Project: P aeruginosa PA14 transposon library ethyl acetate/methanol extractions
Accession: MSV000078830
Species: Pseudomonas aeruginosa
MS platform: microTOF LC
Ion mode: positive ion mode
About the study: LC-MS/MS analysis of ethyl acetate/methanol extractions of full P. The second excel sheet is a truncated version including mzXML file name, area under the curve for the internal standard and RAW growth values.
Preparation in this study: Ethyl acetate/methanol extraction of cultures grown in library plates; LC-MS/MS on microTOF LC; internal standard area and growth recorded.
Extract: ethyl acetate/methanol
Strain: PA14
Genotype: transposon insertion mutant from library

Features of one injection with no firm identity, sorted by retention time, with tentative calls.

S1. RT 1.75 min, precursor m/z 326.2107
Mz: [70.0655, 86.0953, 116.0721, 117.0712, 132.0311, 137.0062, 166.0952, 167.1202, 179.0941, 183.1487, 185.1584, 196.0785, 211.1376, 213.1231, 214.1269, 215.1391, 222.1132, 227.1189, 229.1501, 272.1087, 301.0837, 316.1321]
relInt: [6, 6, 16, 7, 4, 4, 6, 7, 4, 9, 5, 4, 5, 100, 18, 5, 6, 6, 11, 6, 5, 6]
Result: Tentative composition C16H28N3O4+. This scan alone may not settle the call. Estimated probability 0.74.
Possible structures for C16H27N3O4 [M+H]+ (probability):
  Ile-Pro-Pro, CCC(C)C(N)C(=O)N1CCCC1C(=O)N1CCCC1C(=O)O (19%)
  Leu-Pro-Pro, CC(C)CC(N)C(=O)N1CCCC1C(=O)N1CCCC1C(=O)O (18%)
  Pro-Ile-Pro, CCC(C)C(NC(=O)C1CCCN1)C(=O)N1CCCC1C(=O)O (3%)
  other (60%)
Annotated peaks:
  m/z 70.0655 C4H8N+
  m/z 86.0953 C5H12N+
  m/z 116.0721 C5H10NO2+
  m/z 117.0712 C9H9+
  m/z 183.1487 C10H19N2O+
  m/z 213.1231 C10H17N2O3+
  m/z 215.1391 C10H19N2O3+
  m/z 222.1132 C12H16NO3+
  m/z 227.1189 C14H15N2O+

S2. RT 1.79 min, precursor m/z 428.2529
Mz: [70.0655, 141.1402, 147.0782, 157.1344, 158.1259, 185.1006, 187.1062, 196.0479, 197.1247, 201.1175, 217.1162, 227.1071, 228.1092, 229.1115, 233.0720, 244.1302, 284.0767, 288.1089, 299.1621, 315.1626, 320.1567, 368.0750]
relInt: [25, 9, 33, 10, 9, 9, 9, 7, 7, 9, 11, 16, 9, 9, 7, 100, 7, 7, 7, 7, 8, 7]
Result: Ion C19H34N5O6+, likely [M+H]+ of C19H33N5O6; structure open. Class: Polypeptides. This scan alone may not settle the call. Estimated probability 0.89.
Possible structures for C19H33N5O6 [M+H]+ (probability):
  CCC(C)C(NC(=O)C(C)N)C(=O)N1CCCC1C(=O)NC(CCC(N)=O)C(=O)O (in silico) (11%)
  CC(C)CC(NC(=O)C(C)N)C(=O)N1CCCC1C(=O)NC(CCC(N)=O)C(=O)O (in silico) (7%)
  other (82%)
Annotated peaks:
  m/z 70.0655 C4H8N+
  m/z 141.1402 C8H17N2+
  m/z 147.0782 C5H11N2O3+
  m/z 157.1344 C8H17N2O+
  m/z 197.1247 C5H17N4O4+
  m/z 227.1071 C15H15O2+
  m/z 228.1092 C8H14N5O3+
  m/z 229.1115 C5H17N4O6+
  m/z 233.0720 C15H9N2O+
  m/z 244.1302 C10H18N3O4+
  m/z 299.1621 C14H23N2O5+
  m/z 315.1626 C13H23N4O5+

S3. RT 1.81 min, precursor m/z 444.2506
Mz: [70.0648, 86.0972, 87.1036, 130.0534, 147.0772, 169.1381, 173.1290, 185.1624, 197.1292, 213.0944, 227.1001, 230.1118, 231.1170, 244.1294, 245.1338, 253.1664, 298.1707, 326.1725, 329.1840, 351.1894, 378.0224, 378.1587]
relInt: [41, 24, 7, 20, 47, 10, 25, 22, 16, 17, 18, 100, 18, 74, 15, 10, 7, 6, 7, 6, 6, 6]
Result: Tentative composition C19H34N5O7+. This scan alone may not settle the call. Estimated probability 0.70.
Annotated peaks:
  m/z 70.0648 C4H8N+
  m/z 86.0972 C5H12N+
  m/z 147.0772 C5H11N2O3+
  m/z 173.1290 C8H17N2O2+
  m/z 197.1292 C10H17N2O2+
  m/z 244.1294 C10H18N3O4+
  m/z 298.1707 C9H24N5O6+
  m/z 326.1725 C15H24N3O5+
  m/z 329.1840 C14H25N4O5+

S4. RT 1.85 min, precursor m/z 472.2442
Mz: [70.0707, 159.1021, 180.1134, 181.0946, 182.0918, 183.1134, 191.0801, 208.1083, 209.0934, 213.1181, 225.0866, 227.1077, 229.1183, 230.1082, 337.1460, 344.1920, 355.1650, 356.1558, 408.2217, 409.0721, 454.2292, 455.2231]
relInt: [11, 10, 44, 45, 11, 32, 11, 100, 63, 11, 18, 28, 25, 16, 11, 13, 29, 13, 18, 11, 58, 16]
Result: Tentative composition C25H34N3O6+. Estimated probability 0.53.
Possible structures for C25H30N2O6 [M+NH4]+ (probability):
  C=C1C(=O)OC2C1CCC(COC(=O)CCC(=O)NCc1ccccn1)=CCCC1(C)OC21 (14%)
  other (86%)
Annotated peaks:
  m/z 159.1021 C8H15O3+
  m/z 180.1134 C9H14N3O+
  m/z 182.0918 C8H12N3O2+
  m/z 183.1134 C9H15N2O2+
  m/z 191.0801 C10H11N2O2+
  m/z 208.1083 C10H14N3O2+
  m/z 209.0934 C10H13N2O3+
  m/z 225.0866 C10H13N2O4+
  m/z 227.1077 C15H15O2+
  m/z 229.1183 C10H17N2O4+
  m/z 355.1650 C20H23N2O4+
  m/z 454.2292 C25H32N3O5+

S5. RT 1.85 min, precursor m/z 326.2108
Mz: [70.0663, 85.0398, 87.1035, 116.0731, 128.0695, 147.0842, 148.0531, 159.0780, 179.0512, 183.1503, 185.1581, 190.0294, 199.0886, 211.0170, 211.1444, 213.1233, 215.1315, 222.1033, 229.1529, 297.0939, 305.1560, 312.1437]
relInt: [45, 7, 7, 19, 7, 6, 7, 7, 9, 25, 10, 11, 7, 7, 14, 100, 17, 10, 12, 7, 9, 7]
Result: Tentative composition C16H28N3O4+. Estimated probability 0.58.
Possible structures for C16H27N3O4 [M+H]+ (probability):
  Ile-Pro-Pro, CCC(C)C(N)C(=O)N1CCCC1C(=O)N1CCCC1C(=O)O (39%)
  Leu-Pro-Pro, CC(C)CC(N)C(=O)N1CCCC1C(=O)N1CCCC1C(=O)O (12%)
  other (49%)
Annotated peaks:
  m/z 70.0663 C4H8N+
  m/z 85.0398 C3H5N2O+
  m/z 128.0695 C6H10NO2+
  m/z 159.0780 C6H11N2O3+
  m/z 179.0512 C13H7O+
  m/z 183.1503 C10H19N2O+
  m/z 211.1444 C11H19N2O2+
  m/z 213.1233 C10H17N2O3+
  m/z 229.1529 C11H21N2O3+

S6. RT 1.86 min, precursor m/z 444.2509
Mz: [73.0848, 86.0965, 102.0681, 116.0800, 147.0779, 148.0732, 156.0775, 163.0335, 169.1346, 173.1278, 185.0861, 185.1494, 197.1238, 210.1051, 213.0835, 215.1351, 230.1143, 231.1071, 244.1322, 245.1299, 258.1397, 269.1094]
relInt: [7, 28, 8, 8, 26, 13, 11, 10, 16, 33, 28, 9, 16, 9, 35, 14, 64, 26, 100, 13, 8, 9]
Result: Ion C19H34N5O7+, likely [M+H]+ of C19H33N5O7; structure open. This scan alone may not settle the call. Estimated probability 0.72.
Possible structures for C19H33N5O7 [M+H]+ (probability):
  CC(C)C(NC(=O)C(N)C(C)O)C(=O)N1CCCC1C(=O)NC(CCC(N)=O)C(=O)O (in silico) (6%)
  CCC(C)C(NC(=O)C(N)CO)C(=O)N1CCCC1C(=O)NC(CCC(N)=O)C(=O)O (in silico) (4%)
  other (90%)
Annotated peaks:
  m/z 86.0965 C5H12N+
  m/z 116.0800 C4H10N3O+
  m/z 147.0779 C5H11N2O3+
  m/z 156.0775 C6H10N3O2+
  m/z 169.1346 C9H17N2O+
  m/z 173.1278 C8H17N2O2+
  m/z 197.1238 C5H17N4O4+
  m/z 213.0835 C4H13N4O6+
  m/z 230.1143 C9H16N3O4+
  m/z 231.1071 C8H15N4O4+
  m/z 244.1322 C15H18NO2+
  m/z 258.1397 C6H20N5O6+
  m/z 269.1094 C7H17N4O7+

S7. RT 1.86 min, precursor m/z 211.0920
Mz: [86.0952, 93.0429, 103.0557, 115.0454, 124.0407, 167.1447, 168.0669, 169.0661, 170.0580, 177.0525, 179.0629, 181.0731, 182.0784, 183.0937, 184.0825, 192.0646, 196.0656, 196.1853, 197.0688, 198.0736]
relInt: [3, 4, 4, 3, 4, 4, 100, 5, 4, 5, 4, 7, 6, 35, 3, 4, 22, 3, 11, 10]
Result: Tentative composition C10H15N2OS+. Another ion of the same compound would help confirm this. Some main peaks are unassigned, so the spectrum may be mixed.

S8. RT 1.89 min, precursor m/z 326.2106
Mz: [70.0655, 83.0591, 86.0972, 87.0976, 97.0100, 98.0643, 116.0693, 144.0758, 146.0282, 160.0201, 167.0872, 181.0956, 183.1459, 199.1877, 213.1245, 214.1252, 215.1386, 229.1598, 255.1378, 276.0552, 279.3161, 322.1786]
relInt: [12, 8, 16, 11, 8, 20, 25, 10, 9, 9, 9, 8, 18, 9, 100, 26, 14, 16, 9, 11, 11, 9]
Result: Tentative composition C16H28N3O4+. Estimated probability 0.56.
Possible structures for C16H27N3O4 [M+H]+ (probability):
  Ile-Pro-Pro, CCC(C)C(N)C(=O)N1CCCC1C(=O)N1CCCC1C(=O)O (39%)
  Leu-Pro-Pro, CC(C)CC(N)C(=O)N1CCCC1C(=O)N1CCCC1C(=O)O (11%)
  other (50%)
Annotated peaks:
  m/z 70.0655 C4H8N+
  m/z 83.0591 C4H7N2+
  m/z 86.0972 C5H12N+
  m/z 116.0693 C5H10NO2+
  m/z 144.0758 C5H10N3O2+
  m/z 167.0872 C13H11+
  m/z 181.0956 C9H13N2O2+
  m/z 213.1245 C10H17N2O3+
  m/z 215.1386 C10H19N2O3+

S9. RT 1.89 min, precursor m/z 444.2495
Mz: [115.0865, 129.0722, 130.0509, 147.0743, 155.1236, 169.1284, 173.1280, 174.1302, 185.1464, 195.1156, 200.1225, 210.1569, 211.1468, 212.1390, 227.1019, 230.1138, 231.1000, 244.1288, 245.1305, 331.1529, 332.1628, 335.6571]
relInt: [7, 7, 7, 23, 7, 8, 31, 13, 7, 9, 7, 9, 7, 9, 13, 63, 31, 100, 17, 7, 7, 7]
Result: Ion C19H34N5O7+, likely [M+H]+ of C19H33N5O7; structure open. This scan alone may not settle the call. Estimated probability 0.86.
Possible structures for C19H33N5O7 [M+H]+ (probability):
  CC(C)C(NC(=O)C(N)C(C)O)C(=O)N1CCCC1C(=O)NC(CCC(N)=O)C(=O)O (in silico) (6%)
  CCC(C)C(NC(=O)C(N)CO)C(=O)N1CCCC1C(=O)NC(CCC(N)=O)C(=O)O (in silico) (4%)
  other (90%)
Annotated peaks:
  m/z 115.0865 C5H11N2O+
  m/z 130.0509 C5H8NO3+
  m/z 173.1280 C8H17N2O2+
  m/z 195.1156 C15H15+
  m/z 210.1569 C6H20N5O3+
  m/z 211.1468 C16H19+
  m/z 212.1390 C10H18N3O2+
  m/z 227.1019 C10H15N2O4+
  m/z 230.1138 C9H16N3O4+
  m/z 244.1288 C10H18N3O4+
  m/z 332.1628 C17H22N3O4+

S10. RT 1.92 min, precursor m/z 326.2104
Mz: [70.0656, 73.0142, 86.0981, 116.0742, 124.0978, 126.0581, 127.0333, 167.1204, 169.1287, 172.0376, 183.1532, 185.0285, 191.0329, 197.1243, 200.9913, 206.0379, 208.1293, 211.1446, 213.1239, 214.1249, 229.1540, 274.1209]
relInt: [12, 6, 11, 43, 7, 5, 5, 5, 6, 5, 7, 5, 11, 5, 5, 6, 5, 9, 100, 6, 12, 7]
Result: [M+H]+ of C16H27N3O4; a weak lead is Ile-Pro-Pro, CCC(C)C(N)C(=O)N1CCCC1C(=O)N1CCCC1C(=O)O or something close to it. Class: Polypeptides. Estimated probability 0.51.
Possible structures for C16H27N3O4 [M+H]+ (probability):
  Ile-Pro-Pro, CCC(C)C(N)C(=O)N1CCCC1C(=O)N1CCCC1C(=O)O (34%)
  Leu-Pro-Pro, CC(C)CC(N)C(=O)N1CCCC1C(=O)N1CCCC1C(=O)O (30%)
  other (36%)
Annotated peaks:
  m/z 70.0656 C4H8N+
  m/z 86.0981 C5H12N+
  m/z 172.0376 C10H6NO2+
  m/z 208.1293 C7H18N3O4+
  m/z 211.1446 C11H19N2O2+
  m/z 213.1239 C10H17N2O3+
  m/z 229.1540 C11H21N2O3+

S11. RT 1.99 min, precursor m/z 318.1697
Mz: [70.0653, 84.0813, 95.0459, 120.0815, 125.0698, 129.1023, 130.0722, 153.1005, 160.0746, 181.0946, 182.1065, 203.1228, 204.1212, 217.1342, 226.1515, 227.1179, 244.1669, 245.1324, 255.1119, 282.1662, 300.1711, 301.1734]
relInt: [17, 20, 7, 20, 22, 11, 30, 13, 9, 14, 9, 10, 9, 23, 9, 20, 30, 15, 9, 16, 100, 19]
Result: Tentative composition C18H24NO4+. This scan alone may not settle the call. Some main peaks are unassigned, so the spectrum may be mixed.

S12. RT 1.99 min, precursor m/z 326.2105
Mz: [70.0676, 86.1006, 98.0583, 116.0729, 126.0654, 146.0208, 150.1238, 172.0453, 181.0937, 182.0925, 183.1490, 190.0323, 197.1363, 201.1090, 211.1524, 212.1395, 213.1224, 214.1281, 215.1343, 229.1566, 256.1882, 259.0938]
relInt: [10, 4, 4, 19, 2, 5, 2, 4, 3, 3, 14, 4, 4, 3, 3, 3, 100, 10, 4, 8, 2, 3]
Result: Ion C16H28N3O4+, likely [M+H]+ of C16H27N3O4; structure open. This scan alone may not settle the call. Estimated probability 0.72.
Possible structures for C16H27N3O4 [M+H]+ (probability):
  Ile-Pro-Pro, CCC(C)C(N)C(=O)N1CCCC1C(=O)N1CCCC1C(=O)O (27%)
  Leu-Pro-Pro, CC(C)CC(N)C(=O)N1CCCC1C(=O)N1CCCC1C(=O)O (27%)
  other (46%)
Annotated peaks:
  m/z 146.0208 C3H4N3O4+
  m/z 183.1490 C10H19N2O+
  m/z 213.1224 C10H17N2O3+

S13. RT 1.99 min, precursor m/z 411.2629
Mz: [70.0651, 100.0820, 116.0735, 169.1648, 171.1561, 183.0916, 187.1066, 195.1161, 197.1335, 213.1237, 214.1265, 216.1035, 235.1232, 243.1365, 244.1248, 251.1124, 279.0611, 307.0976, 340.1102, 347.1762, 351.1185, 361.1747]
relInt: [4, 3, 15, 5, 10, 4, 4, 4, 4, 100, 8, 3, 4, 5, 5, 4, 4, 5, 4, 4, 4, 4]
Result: [M+H]+ of C20H34N4O5; a weak lead is CC(C)C(N)C(=O)NC(C(=O)N1CCCC1C(=O)N1CCCC1C(=O)O)C(C)C or something close to it. Estimated probability 0.65.
Possible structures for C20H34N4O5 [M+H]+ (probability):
  CC(C)C(N)C(=O)NC(C(=O)N1CCCC1C(=O)N1CCCC1C(=O)O)C(C)C (65%)
  other (35%)
Annotated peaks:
  m/z 70.0651 C4H8N+
  m/z 183.0916 C12H11N2+
  m/z 197.1335 C15H17+
  m/z 213.1237 C10H17N2O3+
  m/z 243.1365 C11H19N2O4+

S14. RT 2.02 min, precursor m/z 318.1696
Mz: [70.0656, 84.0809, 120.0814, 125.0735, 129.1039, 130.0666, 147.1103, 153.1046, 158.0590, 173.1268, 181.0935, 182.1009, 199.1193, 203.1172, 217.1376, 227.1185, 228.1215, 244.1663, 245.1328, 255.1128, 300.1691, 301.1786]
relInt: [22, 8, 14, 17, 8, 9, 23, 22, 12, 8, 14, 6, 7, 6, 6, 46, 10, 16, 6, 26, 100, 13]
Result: Tentative composition C18H24NO4+. This scan alone may not settle the call. Some main peaks are unassigned, so the spectrum may be mixed.

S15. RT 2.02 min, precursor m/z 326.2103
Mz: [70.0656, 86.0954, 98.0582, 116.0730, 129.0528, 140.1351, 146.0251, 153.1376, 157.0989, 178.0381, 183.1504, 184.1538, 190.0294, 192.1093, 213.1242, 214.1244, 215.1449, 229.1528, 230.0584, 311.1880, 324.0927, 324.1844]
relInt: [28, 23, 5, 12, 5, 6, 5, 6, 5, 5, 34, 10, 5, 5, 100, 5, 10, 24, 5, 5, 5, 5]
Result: Tentative composition C16H28N3O4+. Estimated probability 0.58.
Possible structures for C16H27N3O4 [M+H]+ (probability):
  Ile-Pro-Pro, CCC(C)C(N)C(=O)N1CCCC1C(=O)N1CCCC1C(=O)O (32%)
  Leu-Pro-Pro, CC(C)CC(N)C(=O)N1CCCC1C(=O)N1CCCC1C(=O)O (18%)
  other (50%)
Annotated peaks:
  m/z 70.0656 C4H8N+
  m/z 86.0954 C5H12N+
  m/z 98.0582 C5H8NO+
  m/z 153.1376 C9H17N2+
  m/z 157.0989 C7H13N2O2+
  m/z 183.1504 C10H19N2O+
  m/z 213.1242 C10H17N2O3+
  m/z 214.1244 C14H16NO+
  m/z 215.1449 C15H19O+
  m/z 229.1528 C11H21N2O3+

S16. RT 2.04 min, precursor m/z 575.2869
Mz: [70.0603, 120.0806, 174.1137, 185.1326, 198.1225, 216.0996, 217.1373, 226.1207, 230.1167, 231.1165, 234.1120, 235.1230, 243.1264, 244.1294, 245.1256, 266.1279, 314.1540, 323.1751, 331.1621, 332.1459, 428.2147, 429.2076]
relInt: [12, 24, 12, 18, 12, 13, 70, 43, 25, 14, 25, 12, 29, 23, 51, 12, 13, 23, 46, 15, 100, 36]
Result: [M+H]+ of C27H38N6O8; probably NC(=O)CCC(NC(=O)C1CCCN1C(=O)C1CCCN1C(=O)C(N)Cc1ccccc1)C(=O)NC(CO)C(=O)O or a near isomer. Class: Polypeptides. This scan alone may not settle the call. Estimated probability 0.71.
Possible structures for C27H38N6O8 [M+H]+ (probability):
  NC(=O)CCC(NC(=O)C1CCCN1C(=O)C1CCCN1C(=O)C(N)Cc1ccccc1)C(=O)NC(CO)C(=O)O (71%)
  other (29%)
Annotated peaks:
  m/z 120.0806 C8H10N+
  m/z 174.1137 C8H16NO3+
  m/z 185.1326 C14H17+
  m/z 198.1225 C9H16N3O2+
  m/z 230.1167 C14H16NO2+
  m/z 231.1165 C18H15+
  m/z 234.1120 C13H16NO3+
  m/z 235.1230 C16H15N2+
  m/z 243.1264 C13H15N4O+
  m/z 244.1294 C10H18N3O4+

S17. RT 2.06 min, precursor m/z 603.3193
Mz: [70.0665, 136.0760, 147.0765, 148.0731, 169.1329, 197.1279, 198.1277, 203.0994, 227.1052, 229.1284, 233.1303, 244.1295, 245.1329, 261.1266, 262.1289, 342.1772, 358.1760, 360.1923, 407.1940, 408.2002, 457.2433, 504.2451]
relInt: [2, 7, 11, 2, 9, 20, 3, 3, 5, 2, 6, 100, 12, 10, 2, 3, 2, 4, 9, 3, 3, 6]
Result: [M+H]+ of C29H42N6O8; probably CC(C)C(N)C(=O)N1CCCC1C(=O)NC(Cc1ccc(O)cc1)C(=O)N1CCCC1C(=O)NC(CCC(N)=O)C(=O)O or a near isomer. Class: Polypeptides. Estimated probability 0.77.
Possible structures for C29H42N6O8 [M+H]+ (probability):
  CC(C)C(N)C(=O)N1CCCC1C(=O)NC(Cc1ccc(O)cc1)C(=O)N1CCCC1C(=O)NC(CCC(N)=O)C(=O)O (77%)
  other (23%)
Annotated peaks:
  m/z 136.0760 C8H10NO+
  m/z 147.0765 C5H11N2O3+
  m/z 169.1329 C9H17N2O+
  m/z 197.1279 C10H17N2O2+
  m/z 244.1295 C10H18N3O4+
  m/z 261.1266 C19H17O+
  m/z 504.2451 C24H34N5O7+

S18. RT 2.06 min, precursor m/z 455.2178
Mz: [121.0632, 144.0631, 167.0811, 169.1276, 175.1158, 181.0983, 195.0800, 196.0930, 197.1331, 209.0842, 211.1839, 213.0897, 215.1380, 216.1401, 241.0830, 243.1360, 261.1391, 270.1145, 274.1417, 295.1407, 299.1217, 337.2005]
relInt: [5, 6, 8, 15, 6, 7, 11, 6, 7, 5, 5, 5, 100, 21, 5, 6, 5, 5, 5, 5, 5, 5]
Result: Ion C20H31N4O8+, likely [M+H]+ of C20H30N4O8; structure open. This scan alone may not settle the call. Estimated probability 0.85.
Possible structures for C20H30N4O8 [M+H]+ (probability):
  CC(C)C(NC(=O)C1CCCN1C(=O)C(CCC(=O)O)NC(=O)C1CCC(=O)N1)C(=O)O (in silico) (13%)
  other (87%)
Annotated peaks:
  m/z 167.0811 C8H11N2O2+
  m/z 181.0983 C9H13N2O2+
  m/z 195.0800 C14H11O+
  m/z 196.0930 C5H14N3O5+
  m/z 197.1331 C15H17+
  m/z 213.0897 C14H13O2+
  m/z 215.1380 C10H19N2O3+
  m/z 261.1391 C18H17N2+

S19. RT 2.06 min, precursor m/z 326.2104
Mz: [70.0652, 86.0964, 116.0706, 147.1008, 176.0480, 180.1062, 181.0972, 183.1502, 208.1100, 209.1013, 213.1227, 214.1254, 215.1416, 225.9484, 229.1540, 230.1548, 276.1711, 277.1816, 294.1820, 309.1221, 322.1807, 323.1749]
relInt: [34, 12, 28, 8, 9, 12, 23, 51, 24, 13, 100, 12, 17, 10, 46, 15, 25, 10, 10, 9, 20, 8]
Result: Tentative composition C16H28N3O4+. Estimated probability 0.58.
Possible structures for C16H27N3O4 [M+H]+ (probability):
  Ile-Pro-Pro, CCC(C)C(N)C(=O)N1CCCC1C(=O)N1CCCC1C(=O)O (39%)
  Leu-Pro-Pro, CC(C)CC(N)C(=O)N1CCCC1C(=O)N1CCCC1C(=O)O (10%)
  other (51%)
Annotated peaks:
  m/z 70.0652 C4H8N+
  m/z 86.0964 C5H12N+
  m/z 116.0706 C5H10NO2+
  m/z 147.1008 C7H15O3+
  m/z 181.0972 C9H13N2O2+
  m/z 183.1502 C10H19N2O+
  m/z 213.1227 C10H17N2O3+
  m/z 229.1540 C11H21N2O3+
  m/z 276.1711 C15H22N3O2+
  m/z 294.1820 C15H24N3O3+

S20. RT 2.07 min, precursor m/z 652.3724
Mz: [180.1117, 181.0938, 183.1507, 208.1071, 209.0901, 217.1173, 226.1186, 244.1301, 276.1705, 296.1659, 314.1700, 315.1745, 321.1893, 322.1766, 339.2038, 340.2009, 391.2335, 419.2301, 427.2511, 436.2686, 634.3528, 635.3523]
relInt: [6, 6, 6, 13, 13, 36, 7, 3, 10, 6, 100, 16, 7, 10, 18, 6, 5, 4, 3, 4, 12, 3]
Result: Ion C30H50N7O9+, likely [M+H]+ of C30H49N7O9; structure open. Class: Polypeptides. Estimated probability 0.90.
Possible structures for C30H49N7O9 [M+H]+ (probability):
  CC(C)CC(NC(=O)C1CCCN1C(=O)C(N)CCC(N)=O)C(=O)N1CCCC1C(=O)N1CCCC1C(=O)NC(C(=O)O)C(C)O (in silico) (13%)
  other (87%)
Annotated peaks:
  m/z 181.0938 C4H13N4O4+
  m/z 183.1507 C10H19N2O+
  m/z 208.1071 C10H14N3O2+
  m/z 226.1186 C10H16N3O3+
  m/z 276.1705 C15H22N3O2+
  m/z 634.3528 C30H48N7O8+

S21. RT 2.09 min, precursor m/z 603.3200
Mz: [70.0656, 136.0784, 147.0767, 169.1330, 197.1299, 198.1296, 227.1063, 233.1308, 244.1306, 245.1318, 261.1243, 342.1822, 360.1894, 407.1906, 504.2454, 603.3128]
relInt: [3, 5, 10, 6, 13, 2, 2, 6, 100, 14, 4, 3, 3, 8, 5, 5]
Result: [M+H]+ of C29H42N6O8; probably CC(C)C(N)C(=O)N1CCCC1C(=O)NC(Cc1ccc(O)cc1)C(=O)N1CCCC1C(=O)NC(CCC(N)=O)C(=O)O or a near isomer. Class: Polypeptides. Estimated probability 0.78.
Possible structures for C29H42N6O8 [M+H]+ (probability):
  CC(C)C(N)C(=O)N1CCCC1C(=O)NC(Cc1ccc(O)cc1)C(=O)N1CCCC1C(=O)NC(CCC(N)=O)C(=O)O (78%)
  other (22%)
Annotated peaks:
  m/z 147.0767 C5H11N2O3+
  m/z 169.1330 C9H17N2O+
  m/z 197.1299 C10H17N2O2+
  m/z 504.2454 C24H34N5O7+
  m/z 603.3128 C29H43N6O8+ (precursor)

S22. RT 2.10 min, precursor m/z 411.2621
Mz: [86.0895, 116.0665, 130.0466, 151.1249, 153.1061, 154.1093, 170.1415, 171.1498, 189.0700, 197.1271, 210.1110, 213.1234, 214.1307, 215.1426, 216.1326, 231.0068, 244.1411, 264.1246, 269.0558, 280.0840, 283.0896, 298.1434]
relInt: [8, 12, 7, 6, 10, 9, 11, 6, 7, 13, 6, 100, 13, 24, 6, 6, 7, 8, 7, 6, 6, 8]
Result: [M+H]+ of C20H34N4O5; a weak lead is CC(C)C(N)C(=O)NC(C(=O)N1CCCC1C(=O)N1CCCC1C(=O)O)C(C)C or something close to it. This scan alone may not settle the call. Estimated probability 0.61.
Possible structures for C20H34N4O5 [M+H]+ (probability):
  CC(C)C(N)C(=O)NC(C(=O)N1CCCC1C(=O)N1CCCC1C(=O)O)C(C)C (61%)
  CC(C)C(N)C(=O)N1CCCC1C(=O)OC(=O)C1CCCN1C(=O)C(N)C(C)C (6%)
  other (33%)
Annotated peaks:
  m/z 171.1498 C9H19N2O+
  m/z 189.0700 C15H9+
  m/z 197.1271 C10H17N2O2+
  m/z 213.1234 C10H17N2O3+
  m/z 215.1426 C15H19O+
  m/z 216.1326 C9H18N3O3+
  m/z 264.1246 C14H18NO4+
